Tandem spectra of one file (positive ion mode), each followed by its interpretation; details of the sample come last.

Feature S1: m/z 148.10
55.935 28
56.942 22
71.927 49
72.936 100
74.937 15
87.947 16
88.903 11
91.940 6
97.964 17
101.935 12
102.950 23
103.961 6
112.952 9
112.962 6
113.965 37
Likely inorganic or metal-containing ion. Estimated probability 0.80. tR 1187 s.

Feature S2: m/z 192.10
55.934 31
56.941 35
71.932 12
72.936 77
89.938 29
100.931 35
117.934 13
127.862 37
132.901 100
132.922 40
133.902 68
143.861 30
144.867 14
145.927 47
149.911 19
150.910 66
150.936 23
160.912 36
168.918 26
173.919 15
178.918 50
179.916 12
Likely inorganic or metal-containing ion. This scan alone may not settle the call. Estimated probability 0.78. tR 1187 s.

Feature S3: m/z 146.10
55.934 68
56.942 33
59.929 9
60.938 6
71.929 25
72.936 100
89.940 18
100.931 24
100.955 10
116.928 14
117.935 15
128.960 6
Likely inorganic or metal-containing ion. Estimated probability 0.80. tR 1187 s.

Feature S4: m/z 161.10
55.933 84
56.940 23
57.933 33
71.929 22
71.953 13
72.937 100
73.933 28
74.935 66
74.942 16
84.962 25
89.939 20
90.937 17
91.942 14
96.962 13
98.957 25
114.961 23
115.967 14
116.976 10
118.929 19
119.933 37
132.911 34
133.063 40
Likely inorganic or metal-containing ion. Estimated probability 0.80. tR 1188 s.

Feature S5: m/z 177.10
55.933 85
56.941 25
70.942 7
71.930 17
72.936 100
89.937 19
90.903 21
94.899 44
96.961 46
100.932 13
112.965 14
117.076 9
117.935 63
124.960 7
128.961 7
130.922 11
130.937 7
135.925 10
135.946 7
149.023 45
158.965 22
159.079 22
Likely inorganic or metal-containing ion. Estimated probability 0.80. tR 1188 s.

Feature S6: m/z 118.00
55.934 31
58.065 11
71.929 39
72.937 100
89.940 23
Likely inorganic or metal-containing ion. Estimated probability 0.80. tR 1188 s.

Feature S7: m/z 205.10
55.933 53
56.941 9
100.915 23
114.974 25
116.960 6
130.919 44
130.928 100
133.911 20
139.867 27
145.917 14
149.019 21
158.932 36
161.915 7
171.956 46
Likely inorganic or metal-containing ion. This scan alone may not settle the call. Estimated probability 0.78. tR 1188 s.

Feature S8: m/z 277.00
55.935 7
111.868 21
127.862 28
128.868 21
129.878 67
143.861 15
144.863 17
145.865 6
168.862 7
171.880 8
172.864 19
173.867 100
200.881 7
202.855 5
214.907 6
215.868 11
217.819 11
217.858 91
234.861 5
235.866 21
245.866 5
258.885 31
Likely inorganic or metal-containing ion. Estimated probability 0.80. tR 1188 s.

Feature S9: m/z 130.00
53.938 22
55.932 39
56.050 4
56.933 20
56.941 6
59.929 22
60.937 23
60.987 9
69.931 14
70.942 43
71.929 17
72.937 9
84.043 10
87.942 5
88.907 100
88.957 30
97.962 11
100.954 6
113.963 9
Likely inorganic or metal-containing ion. Estimated probability 0.80. tR 1188 s.

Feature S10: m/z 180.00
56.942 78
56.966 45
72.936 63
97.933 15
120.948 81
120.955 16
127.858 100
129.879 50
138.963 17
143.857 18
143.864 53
Likely inorganic or metal-containing ion. Estimated probability 0.80. tR 1188 s.

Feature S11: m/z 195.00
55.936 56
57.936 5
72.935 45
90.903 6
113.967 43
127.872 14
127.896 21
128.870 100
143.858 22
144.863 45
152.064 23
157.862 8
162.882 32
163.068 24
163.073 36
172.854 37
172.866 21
Likely inorganic or metal-containing ion. This scan alone may not settle the call. Estimated probability 0.78. tR 1188 s.

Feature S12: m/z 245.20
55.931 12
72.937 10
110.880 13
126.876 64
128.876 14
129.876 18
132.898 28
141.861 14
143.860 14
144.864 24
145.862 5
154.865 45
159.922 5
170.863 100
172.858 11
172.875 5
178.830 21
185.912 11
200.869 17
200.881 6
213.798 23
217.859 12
Likely inorganic or metal-containing ion. This scan alone may not settle the call. Estimated probability 0.78. tR 1188 s.

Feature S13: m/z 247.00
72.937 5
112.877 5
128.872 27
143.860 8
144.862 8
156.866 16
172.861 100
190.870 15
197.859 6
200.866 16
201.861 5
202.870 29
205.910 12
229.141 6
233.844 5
Likely inorganic or metal-containing ion. Estimated probability 0.80. tR 1189 s.

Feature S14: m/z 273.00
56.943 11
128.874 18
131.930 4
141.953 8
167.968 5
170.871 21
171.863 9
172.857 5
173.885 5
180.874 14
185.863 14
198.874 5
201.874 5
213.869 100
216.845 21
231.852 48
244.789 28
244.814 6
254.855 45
Likely inorganic or metal-containing ion. This scan alone may not settle the call. Estimated probability 0.78. tR 1189 s.

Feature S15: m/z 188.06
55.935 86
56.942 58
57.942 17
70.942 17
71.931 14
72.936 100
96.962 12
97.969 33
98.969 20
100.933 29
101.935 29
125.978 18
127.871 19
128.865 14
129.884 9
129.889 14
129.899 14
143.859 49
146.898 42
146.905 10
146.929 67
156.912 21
Likely inorganic or metal-containing ion. Estimated probability 0.80. tR 1189 s.

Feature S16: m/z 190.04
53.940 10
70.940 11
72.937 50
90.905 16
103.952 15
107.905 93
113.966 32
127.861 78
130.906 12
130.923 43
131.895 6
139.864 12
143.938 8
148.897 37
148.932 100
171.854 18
Likely inorganic or metal-containing ion. Estimated probability 0.80. tR 1189 s.

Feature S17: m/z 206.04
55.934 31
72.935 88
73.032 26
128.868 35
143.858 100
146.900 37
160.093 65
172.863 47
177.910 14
Likely inorganic or metal-containing ion. Estimated probability 0.80. tR 1189 s.

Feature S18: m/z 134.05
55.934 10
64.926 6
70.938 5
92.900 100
Likely inorganic or metal-containing ion. Estimated probability 0.80. tR 1189 s.

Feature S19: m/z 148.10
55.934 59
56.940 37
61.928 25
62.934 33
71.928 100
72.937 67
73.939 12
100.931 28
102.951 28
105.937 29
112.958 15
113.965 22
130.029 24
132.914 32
Likely inorganic or metal-containing ion. Estimated probability 0.80. tR 1190 s.

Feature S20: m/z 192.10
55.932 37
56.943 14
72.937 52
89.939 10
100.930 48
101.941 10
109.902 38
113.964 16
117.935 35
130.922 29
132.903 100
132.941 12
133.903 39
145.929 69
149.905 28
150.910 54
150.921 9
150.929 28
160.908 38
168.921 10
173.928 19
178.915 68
Likely inorganic or metal-containing ion. This scan alone may not settle the call. Estimated probability 0.78. tR 1190 s.

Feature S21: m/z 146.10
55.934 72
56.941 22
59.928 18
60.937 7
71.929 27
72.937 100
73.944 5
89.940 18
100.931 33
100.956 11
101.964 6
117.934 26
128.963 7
Likely inorganic or metal-containing ion. Estimated probability 0.80. tR 1190 s.

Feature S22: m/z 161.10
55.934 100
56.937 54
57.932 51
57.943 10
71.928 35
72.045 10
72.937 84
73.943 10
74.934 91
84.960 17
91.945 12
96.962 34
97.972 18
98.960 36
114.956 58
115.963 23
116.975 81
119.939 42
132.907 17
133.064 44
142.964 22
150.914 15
Likely inorganic or metal-containing ion. Estimated probability 0.80. The spectrum may be mixed. tR 1190 s.

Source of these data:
Organism: Mus musculus
Instrument: ABI Sciex 5600 TripleTOF
This injection: treatment: none (chow diet); genotype: Ahr knockout (Ahr-/-); material: serum; chromatography: Reversed phase; ACQUITY UPLC BEH C18 (100 x 2.1mm,1.7um)
Dataset: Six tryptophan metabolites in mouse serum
